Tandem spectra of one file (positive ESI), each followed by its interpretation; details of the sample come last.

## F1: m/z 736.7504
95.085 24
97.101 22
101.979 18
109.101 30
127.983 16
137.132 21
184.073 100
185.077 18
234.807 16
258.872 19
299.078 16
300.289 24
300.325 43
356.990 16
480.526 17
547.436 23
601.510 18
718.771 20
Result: By mass alone: 137.132 C10H17+, 109.101 C8H13+, 97.101 C7H13+, 95.085 C7H11+. Formula: undetermined. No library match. Observed at 68.7 min.

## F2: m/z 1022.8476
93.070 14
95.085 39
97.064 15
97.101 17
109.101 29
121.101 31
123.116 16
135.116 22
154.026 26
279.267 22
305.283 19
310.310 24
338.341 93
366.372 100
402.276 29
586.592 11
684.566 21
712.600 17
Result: Best ion formula, uncertain: C68H112NO5+. Another ion of the same compound would help confirm this. Observed at 68.8 min.
Peak formulas, by exact mass: m/z 93.070 C7H9+ | m/z 95.085 C7H11+ | m/z 97.064 C6H9O+ | m/z 97.101 C7H13+ | m/z 109.101 C8H13+ | m/z 121.101 C9H13+ | m/z 123.116 C9H15+ | m/z 135.116 C10H15+ | m/z 154.026 C7H6O4+• | m/z 279.267 C19H35O+ | m/z 305.283 C21H37O+ | m/z 310.310 C20H40NO+ | m/z 338.341 C22H44NO+ | m/z 366.372 C24H48NO+ | m/z 586.592 C40H76NO+ | m/z 712.600 C49H78NO2+

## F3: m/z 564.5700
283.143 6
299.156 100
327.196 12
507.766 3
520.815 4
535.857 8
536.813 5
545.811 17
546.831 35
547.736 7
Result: Best ion formula, uncertain: C37H74NO2+. A better scan would help confirm this. Observed at 68.8 min.

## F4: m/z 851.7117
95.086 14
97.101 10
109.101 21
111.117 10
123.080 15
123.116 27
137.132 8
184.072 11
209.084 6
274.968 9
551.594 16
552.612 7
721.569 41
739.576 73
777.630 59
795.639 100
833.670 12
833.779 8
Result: By mass alone: 137.132 C10H17+, 123.116 C9H15+, 111.117 C8H15+, 109.101 C8H13+, 97.101 C7H13+, 95.086 C7H11+. Formula: undetermined. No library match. Observed at 68.8 min.

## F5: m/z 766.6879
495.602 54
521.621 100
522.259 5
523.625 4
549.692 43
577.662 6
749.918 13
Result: Best ion formula, uncertain: C47H92NO6+. Observed at 68.8 min.

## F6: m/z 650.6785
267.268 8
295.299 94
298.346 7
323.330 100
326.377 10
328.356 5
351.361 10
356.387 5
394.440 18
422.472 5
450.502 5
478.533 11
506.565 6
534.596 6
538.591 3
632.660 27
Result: Best ion formula, uncertain: C43H88NO2+. Observed at 68.8 min.
Peak formulas, by exact mass: m/z 267.268 C18H35O+ | m/z 295.299 C20H39O+ | m/z 298.346 C20H44N+ | m/z 323.330 C22H43O+ | m/z 326.377 C22H48N+ | m/z 328.356 C21H46NO+ | m/z 351.361 C24H47O+ | m/z 356.387 C23H50NO+ | m/z 394.440 C27H56N+ | m/z 422.472 C29H60N+ | m/z 450.502 C31H64N+ | m/z 478.533 C33H68N+ | m/z 506.565 C35H72N+ | m/z 534.596 C37H76N+

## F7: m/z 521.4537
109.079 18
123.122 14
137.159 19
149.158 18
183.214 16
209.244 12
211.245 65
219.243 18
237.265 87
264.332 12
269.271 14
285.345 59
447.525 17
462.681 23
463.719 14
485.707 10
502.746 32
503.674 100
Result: Ion formula C33H61O4+; adduct and structure open. A better scan would help confirm this. Observed at 68.9 min.

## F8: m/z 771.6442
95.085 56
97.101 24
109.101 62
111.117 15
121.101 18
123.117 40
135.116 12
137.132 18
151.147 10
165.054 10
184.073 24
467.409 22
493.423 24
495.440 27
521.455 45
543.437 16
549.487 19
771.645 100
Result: By mass alone: 151.147 C11H19+, 137.132 C10H17+, 135.116 C10H15+, 123.117 C9H15+, 121.101 C9H13+, 111.117 C8H15+, 109.101 C8H13+, 97.101 C7H13+, 95.085 C7H11+. Formula: undetermined. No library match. Observed at 68.9 min.

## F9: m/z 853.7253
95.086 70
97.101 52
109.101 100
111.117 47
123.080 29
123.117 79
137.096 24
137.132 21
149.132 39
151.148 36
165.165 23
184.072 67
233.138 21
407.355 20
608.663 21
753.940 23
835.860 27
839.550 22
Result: By mass alone: 151.148 C11H19+, 149.132 C11H17+, 137.132 C10H17+, 123.117 C9H15+, 111.117 C8H15+, 109.101 C8H13+, 97.101 C7H13+, 95.086 C7H11+. Formula: undetermined. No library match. Observed at 69.0 min.

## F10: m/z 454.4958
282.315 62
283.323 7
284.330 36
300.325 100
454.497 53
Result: C30H64NO+; most likely C30H64NO as [M]+. No structure assigned. Observed at 69.0 min.
Peak formulas, by exact mass: m/z 282.315 C19H40N+ | m/z 284.330 C19H42N+ | m/z 300.325 C19H42NO+ | m/z 454.497 C30H64NO+ precursor

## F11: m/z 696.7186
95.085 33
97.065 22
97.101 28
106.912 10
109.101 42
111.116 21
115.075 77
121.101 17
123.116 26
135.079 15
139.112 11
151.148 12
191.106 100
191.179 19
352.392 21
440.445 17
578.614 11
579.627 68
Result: Best ion formula, uncertain: C45H94NO3+. Another ion of the same compound would help confirm this. Observed at 69.0 min.
Peak formulas, by exact mass: m/z 95.085 C7H11+ | m/z 97.065 C6H9O+ | m/z 97.101 C7H13+ | m/z 109.101 C8H13+ | m/z 111.116 C8H15+ | m/z 115.075 C6H11O2+ | m/z 121.101 C9H13+ | m/z 123.116 C9H15+ | m/z 139.112 C9H15O+ | m/z 151.148 C11H19+ | m/z 191.179 C14H23+ | m/z 352.392 C24H50N+ | m/z 440.445 C28H58NO2+

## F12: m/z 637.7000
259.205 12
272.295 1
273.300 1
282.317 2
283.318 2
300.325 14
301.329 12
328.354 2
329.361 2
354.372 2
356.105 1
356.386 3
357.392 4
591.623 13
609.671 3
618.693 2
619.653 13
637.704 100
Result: Precursor loses C2H4 to 609.671. Formula: undetermined. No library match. Observed at 69.0 min.

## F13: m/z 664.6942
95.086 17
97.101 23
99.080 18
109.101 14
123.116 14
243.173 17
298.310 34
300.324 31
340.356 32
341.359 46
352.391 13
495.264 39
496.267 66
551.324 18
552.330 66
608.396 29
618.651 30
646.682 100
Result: Precursor loses H2O to 646.682, C2H6O to 618.651. By mass alone: 123.116 C9H15+, 109.101 C8H13+, 97.101 C7H13+, 95.086 C7H11+. Formula: undetermined. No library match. Observed at 69.0 min.

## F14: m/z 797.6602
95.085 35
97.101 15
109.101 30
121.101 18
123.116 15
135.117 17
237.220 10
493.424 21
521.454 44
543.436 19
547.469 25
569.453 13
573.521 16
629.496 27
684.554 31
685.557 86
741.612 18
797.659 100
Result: Ion formula C49H90NaO6+; adduct and structure open. Observed at 69.1 min.
Peak formulas, by exact mass: m/z 95.085 C7H11+ | m/z 97.101 C7H13+ | m/z 109.101 C8H13+ | m/z 121.101 C9H13+ | m/z 123.116 C9H15+ | m/z 135.117 C10H15+ | m/z 237.220 C16H29O+ | m/z 569.453 C35H62NaO4+ | m/z 797.659 C49H90NaO6+ precursor

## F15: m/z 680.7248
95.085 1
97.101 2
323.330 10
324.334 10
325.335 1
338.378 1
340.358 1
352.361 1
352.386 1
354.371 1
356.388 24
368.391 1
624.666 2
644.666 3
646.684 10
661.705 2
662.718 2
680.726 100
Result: Reads as inorganic or metal-containing ion. A better scan would help confirm this. Observed at 69.1 min.

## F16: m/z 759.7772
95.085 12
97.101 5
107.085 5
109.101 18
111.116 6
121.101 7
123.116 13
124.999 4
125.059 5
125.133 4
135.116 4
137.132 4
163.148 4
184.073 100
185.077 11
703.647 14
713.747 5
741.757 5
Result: By mass alone: 123.116 C9H15+, 121.101 C9H13+, 111.116 C8H15+, 109.101 C8H13+, 97.101 C7H13+, 95.085 C7H11+. Formula: undetermined. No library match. Observed at 69.1 min.

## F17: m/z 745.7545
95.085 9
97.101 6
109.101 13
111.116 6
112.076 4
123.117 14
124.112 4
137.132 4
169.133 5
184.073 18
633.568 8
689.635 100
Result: By mass alone: 123.117 C9H15+, 111.116 C8H15+, 109.101 C8H13+, 97.101 C7H13+, 95.085 C7H11+. Formula: undetermined. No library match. Observed at 69.2 min.

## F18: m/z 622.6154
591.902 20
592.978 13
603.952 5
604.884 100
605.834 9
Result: Best ion formula, uncertain: C40H80NO3+. A better scan would help confirm this. Observed at 69.2 min.

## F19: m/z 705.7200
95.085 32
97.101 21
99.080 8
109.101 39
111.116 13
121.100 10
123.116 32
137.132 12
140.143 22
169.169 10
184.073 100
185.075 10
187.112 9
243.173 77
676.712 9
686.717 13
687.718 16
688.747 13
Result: By mass alone: 169.169 C10H21N2+, 140.143 C9H18N+, 137.132 C10H17+, 123.116 C9H15+, 111.116 C8H15+, 109.101 C8H13+, 97.101 C7H13+, 95.085 C7H11+. Formula: undetermined. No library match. Observed at 69.3 min.

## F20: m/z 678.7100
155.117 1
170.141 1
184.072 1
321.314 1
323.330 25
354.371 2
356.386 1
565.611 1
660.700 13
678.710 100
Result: Best ion formula, uncertain: C45H92NO2+. Observed at 69.3 min.
Peak formulas, by exact mass: m/z 323.330 C22H43O+ | m/z 354.371 C23H48NO+ | m/z 356.386 C23H50NO+ | m/z 660.700 C45H90NO+ (loss of H2O) | m/z 678.710 C45H92NO2+ precursor

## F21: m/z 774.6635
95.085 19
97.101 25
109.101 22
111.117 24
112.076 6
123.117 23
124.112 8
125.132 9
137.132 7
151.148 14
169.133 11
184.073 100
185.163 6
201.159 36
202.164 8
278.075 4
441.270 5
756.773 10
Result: By mass alone: 151.148 C11H19+, 137.132 C10H17+, 125.132 C9H17+, 124.112 C8H14N+, 123.117 C9H15+, 111.117 C8H15+, 109.101 C8H13+, 97.101 C7H13+, 95.085 C7H11+. Formula: undetermined. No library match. Observed at 69.4 min.

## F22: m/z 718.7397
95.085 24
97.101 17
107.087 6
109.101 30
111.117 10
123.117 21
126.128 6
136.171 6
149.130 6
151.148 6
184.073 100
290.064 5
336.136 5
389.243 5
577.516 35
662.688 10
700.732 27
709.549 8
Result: Precursor loses H2O to 700.732. By mass alone: 151.148 C11H19+, 126.128 C8H16N+, 123.117 C9H15+, 111.117 C8H15+, 109.101 C8H13+, 97.101 C7H13+, 95.085 C7H11+. Formula: undetermined. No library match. Observed at 69.4 min.

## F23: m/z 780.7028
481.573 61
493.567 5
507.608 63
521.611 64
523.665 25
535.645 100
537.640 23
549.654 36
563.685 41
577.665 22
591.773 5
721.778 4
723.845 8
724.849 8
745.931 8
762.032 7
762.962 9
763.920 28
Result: Ion formula C48H94NO6+; adduct and structure open. A better scan would help confirm this. Observed at 69.4 min.

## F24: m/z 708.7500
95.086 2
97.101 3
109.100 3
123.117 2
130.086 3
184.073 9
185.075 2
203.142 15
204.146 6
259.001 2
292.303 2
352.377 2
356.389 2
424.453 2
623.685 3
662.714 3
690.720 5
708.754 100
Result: By mass alone: 123.117 C9H15+, 109.100 C8H13+, 97.101 C7H13+, 95.086 C7H11+. Formula: undetermined. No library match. Observed at 69.5 min.

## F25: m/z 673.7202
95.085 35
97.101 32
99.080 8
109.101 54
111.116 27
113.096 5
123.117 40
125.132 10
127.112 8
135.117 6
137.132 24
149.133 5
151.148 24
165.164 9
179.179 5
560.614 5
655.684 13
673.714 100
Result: By mass alone: 165.164 C12H21+, 151.148 C11H19+, 149.133 C11H17+, 137.132 C10H17+, 135.117 C10H15+, 127.112 C8H15O+, 125.132 C9H17+, 123.117 C9H15+, 111.116 C8H15+, 109.101 C8H13+, 97.101 C7H13+, 95.085 C7H11+. Candidate ion formulas, none certain: C47H93O+, score 0.42. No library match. Observed at 69.5 min.

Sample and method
Organism: Homo sapiens
Acquired on: LTQ Orbitrap Velos
Material: primary human airway epithelial cells
Treatment: mock infection
Method: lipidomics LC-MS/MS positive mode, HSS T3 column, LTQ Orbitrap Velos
Time: 0 h
Project: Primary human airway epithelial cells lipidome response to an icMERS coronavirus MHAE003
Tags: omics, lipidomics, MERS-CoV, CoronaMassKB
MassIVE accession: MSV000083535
